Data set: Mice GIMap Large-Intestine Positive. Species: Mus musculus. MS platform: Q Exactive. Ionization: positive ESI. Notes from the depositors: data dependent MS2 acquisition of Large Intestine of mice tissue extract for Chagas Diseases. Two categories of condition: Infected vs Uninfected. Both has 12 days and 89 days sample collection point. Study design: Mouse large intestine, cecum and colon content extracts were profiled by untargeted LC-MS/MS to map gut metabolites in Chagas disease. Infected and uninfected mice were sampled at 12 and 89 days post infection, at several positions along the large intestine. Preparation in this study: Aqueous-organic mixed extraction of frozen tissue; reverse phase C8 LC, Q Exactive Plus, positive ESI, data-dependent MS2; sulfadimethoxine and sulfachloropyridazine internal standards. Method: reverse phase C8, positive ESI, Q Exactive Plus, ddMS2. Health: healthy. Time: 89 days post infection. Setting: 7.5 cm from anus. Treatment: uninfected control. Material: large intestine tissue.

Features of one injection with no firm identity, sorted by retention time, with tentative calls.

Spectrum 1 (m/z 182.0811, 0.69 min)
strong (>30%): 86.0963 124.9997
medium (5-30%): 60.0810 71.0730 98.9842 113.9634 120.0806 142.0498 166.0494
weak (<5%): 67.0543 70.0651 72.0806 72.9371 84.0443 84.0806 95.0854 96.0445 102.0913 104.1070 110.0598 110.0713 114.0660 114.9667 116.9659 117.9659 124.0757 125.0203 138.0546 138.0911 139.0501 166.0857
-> Tentative composition C9H12NO3+. The call may need more than this one scan.

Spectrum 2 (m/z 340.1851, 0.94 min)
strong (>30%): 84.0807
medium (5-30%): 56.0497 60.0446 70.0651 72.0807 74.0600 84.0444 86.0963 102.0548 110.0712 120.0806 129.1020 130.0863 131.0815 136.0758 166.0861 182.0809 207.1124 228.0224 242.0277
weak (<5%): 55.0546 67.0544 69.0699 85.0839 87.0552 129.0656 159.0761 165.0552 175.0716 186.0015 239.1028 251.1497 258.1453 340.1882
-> Fragments with one fitting formula: 136.0758 C8H10NO+, 131.0815 C5H11N2O2+, 130.0863 C6H12NO2+, 129.1020 C6H13N2O+, 120.0806 C8H10N+, 110.0712 C5H8N3+, 102.0548 C4H8NO2+, 86.0963 C5H12N+, 84.0807 C5H10N+, 84.0444 C4H6NO+, 74.0600 C3H8NO+, 72.0807 C4H10N+, 70.0651 C4H8N+, 60.0446 C2H6NO+, 56.0497 C3H6N+.

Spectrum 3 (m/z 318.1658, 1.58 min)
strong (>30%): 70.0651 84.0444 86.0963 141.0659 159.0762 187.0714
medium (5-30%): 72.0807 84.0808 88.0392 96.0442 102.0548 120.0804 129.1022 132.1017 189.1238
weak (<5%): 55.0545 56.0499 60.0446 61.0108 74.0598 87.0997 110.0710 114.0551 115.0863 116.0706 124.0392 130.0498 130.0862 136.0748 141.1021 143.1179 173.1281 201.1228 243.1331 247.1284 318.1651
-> Tentatively Gly-Glu-Leu, CC(C)CC(NC(=O)C(CCC(=O)O)NC(=O)CN)C(=O)O or a related isomer (C13H23N3O6, [M+H]+). (p = 0.50).
Peaks:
- 60.0446 C2H6NO+
- 70.0651 C4H8N+
- 72.0807 C4H10N+
- 84.0444 C4H6NO+
- 84.0808 C5H10N+
- 86.0963 C5H12N+
- 88.0392 C3H6NO2+
- 96.0442 C5H6NO+
- 102.0548 C4H8NO2+
- 120.0804 C8H10N+
- 129.1022 C6H13N2O+
- 132.1017 C6H14NO2+
- 141.0659 C6H9N2O2+
- 159.0762 C6H11N2O3+
- 187.0714 C7H11N2O4+
- 189.1238 C8H17N2O3+
- 318.1651 C13H24N3O6+ (precursor)
Candidates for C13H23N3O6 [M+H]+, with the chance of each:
- Gly-Glu-Leu, CC(C)CC(NC(=O)C(CCC(=O)O)NC(=O)CN)C(=O)O, p=0.33
- Gly-Glu-Ile, CCC(C)C(NC(=O)C(CCC(=O)O)NC(=O)CN)C(=O)O, p=0.09
- not listed, p=0.58

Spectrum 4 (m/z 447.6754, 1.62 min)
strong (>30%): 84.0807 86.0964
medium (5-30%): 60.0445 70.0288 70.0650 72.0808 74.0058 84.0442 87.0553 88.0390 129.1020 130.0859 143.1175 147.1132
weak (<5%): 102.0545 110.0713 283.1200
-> Fragments with one fitting formula: 147.1132 C6H15N2O2+, 143.1175 C7H15N2O+, 130.0859 C6H12NO2+, 129.1020 C6H13N2O+, 88.0390 C3H6NO2+, 87.0553 C3H7N2O+, 86.0964 C5H12N+, 84.0807 C5H10N+, 84.0442 C4H6NO+, 72.0808 C4H10N+, 70.0650 C4H8N+, 70.0288 C3H4NO+, 60.0445 C2H6NO+.

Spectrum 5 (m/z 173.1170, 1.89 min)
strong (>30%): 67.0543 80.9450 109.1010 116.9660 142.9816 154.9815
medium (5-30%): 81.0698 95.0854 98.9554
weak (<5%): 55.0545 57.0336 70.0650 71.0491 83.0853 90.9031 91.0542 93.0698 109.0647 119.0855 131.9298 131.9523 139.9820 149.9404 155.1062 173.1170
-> Ion C9H17O3+, likely [M+H]+ of C9H16O3; structure open. Much of the strong signal is not assigned to this ion.

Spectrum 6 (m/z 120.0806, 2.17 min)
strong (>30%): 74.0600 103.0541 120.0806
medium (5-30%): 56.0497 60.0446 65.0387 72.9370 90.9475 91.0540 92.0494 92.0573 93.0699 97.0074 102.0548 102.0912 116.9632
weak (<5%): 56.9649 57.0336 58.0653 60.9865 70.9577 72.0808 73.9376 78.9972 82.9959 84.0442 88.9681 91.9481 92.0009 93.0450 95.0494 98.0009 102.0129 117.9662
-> Ion formula C8H10N+; adduct and structure open.

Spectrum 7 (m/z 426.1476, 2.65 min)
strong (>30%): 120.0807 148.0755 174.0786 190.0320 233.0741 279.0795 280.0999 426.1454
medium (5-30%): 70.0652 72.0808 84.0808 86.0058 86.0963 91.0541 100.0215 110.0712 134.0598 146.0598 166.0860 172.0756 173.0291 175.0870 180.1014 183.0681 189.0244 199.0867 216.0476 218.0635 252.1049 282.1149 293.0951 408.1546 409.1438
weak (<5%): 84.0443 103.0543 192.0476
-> Ion C22H24N3O4S+, likely [M+H]+ of C22H23N3O4S; structure open. (p = 0.84).
Peaks:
- 70.0652 C4H8N+
- 72.0808 C4H10N+
- 84.0443 C4H6NO+
- 84.0808 C5H10N+
- 86.0058 C3H4NS+
- 86.0963 C5H12N+
- 91.0541 C7H7+
- 100.0215 C4H6NS+
- 103.0543 C8H7+
- 110.0712 C5H8N3+
- 120.0807 C8H10N+
- 134.0598 C8H8NO+
- 146.0598 C9H8NO+
- 148.0755 C9H10NO+
- 166.0860 C9H12NO2+
- 172.0756 C11H10NO+
- 174.0786 C10H10N2O+•
- 175.0870 C10H11N2O+
- 180.1014 C10H14NO2+
- 183.0681 C6H15O4S+
- 190.0320 C10H8NOS+
- 192.0476 C10H10NOS+
- 199.0867 C12H11N2O+
- 216.0476 C12H10NOS+
- 218.0635 C12H12NOS+
- 233.0741 C12H13N2OS+
- 252.1049 C13H18NO2S+
- 280.0999 C14H18NO3S+
- 282.1149 C14H20NO3S+
- 293.0951 C14H17N2O3S+
- 426.1454 C22H24N3O4S+ (precursor)
Candidates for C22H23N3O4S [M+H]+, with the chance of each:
- O=C(O)C(Cc1ccccc1)NC(=O)C1CSC(Cc2c[nH]c3ccc(O)cc23)N1 (in silico), p=0.21
- not listed, p=0.79

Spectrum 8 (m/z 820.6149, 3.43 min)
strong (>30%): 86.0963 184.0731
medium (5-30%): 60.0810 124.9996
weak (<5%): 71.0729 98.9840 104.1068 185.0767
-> Fragments with one fitting formula: 86.0963 C5H12N+, 60.0810 C3H10N+.

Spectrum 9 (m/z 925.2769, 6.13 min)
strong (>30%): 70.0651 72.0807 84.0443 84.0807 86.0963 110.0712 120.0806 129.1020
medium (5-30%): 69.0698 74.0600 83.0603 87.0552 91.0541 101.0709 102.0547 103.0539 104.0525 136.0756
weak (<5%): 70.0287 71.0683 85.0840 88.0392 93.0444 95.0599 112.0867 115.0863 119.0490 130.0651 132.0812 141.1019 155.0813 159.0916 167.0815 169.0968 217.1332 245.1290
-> Fragments with one fitting formula: 136.0756 C8H10NO+, 129.1020 C6H13N2O+, 120.0806 C8H10N+, 110.0712 C5H8N3+, 103.0539 C8H7+, 102.0547 C4H8NO2+, 101.0709 C4H9N2O+, 91.0541 C7H7+, 87.0552 C3H7N2O+, 86.0963 C5H12N+, 84.0807 C5H10N+, 84.0443 C4H6NO+, 83.0603 C4H7N2+, 74.0600 C3H8NO+, 72.0807 C4H10N+, 70.0651 C4H8N+, 69.0698 C5H9+.

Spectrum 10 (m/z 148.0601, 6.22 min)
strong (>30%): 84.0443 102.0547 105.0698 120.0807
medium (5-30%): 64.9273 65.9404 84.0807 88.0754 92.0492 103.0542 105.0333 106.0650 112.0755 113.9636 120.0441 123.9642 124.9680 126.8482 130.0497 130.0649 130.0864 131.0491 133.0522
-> Ion C5H10NO4+, likely [M+H]+ of C5H9NO4; structure open.

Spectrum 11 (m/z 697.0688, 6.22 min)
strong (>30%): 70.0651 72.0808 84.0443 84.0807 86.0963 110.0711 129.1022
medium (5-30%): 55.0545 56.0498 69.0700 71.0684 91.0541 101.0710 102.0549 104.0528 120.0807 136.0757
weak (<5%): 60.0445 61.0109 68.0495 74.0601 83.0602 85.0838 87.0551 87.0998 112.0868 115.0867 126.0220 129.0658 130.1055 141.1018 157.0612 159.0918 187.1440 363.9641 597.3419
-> Fragments with one fitting formula: 136.0757 C8H10NO+, 129.1022 C6H13N2O+, 120.0807 C8H10N+, 110.0711 C5H8N3+, 102.0549 C4H8NO2+, 101.0710 C4H9N2O+, 91.0541 C7H7+, 86.0963 C5H12N+, 84.0807 C5H10N+, 84.0443 C4H6NO+, 72.0808 C4H10N+, 70.0651 C4H8N+, 69.0700 C5H9+, 56.0498 C3H6N+, 55.0545 C4H7+.

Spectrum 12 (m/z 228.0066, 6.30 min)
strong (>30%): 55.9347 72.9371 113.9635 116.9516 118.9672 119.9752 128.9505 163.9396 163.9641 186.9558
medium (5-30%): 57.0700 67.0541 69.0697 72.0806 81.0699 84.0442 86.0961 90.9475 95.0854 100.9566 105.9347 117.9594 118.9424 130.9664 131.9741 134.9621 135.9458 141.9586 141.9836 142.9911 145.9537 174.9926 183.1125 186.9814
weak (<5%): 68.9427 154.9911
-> Reads as inorganic or metal-containing ion. (p = 0.65)

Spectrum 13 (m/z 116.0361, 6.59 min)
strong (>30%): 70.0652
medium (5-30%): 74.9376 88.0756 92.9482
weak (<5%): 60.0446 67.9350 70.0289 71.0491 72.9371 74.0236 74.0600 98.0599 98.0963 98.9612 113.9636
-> Tentative composition C4H6NO3+. Much of the strong signal is not assigned to this ion.
